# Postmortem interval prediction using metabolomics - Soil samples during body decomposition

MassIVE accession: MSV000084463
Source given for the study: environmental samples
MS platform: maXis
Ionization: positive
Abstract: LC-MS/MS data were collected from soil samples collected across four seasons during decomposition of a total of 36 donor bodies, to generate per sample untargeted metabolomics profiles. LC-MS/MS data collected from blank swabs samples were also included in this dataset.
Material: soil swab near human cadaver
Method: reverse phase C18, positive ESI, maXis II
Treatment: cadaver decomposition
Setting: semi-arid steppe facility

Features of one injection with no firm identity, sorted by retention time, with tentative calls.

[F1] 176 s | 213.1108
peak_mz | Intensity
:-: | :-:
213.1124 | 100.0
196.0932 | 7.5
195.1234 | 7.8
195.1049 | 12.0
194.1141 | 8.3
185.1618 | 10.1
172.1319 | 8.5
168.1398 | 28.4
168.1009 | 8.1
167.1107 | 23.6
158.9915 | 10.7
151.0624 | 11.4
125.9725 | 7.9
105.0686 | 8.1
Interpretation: Ion formula probably C11H17O4+. This spectrum alone may not be enough to confirm it.

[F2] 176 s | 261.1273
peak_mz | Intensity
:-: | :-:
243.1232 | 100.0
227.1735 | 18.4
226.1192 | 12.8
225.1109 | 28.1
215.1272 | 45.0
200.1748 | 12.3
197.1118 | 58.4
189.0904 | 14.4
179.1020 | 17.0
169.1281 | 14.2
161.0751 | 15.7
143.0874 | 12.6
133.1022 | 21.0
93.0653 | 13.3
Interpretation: Losses from the precursor: CH2O2 + H2O to 197.1118. No confident formula. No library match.

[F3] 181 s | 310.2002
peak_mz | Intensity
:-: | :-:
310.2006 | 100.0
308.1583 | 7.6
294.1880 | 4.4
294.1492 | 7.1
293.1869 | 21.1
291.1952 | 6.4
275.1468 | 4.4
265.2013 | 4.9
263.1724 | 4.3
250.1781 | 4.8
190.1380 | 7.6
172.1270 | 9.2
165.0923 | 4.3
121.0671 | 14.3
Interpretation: Ion formula probably C17H28NO4+.
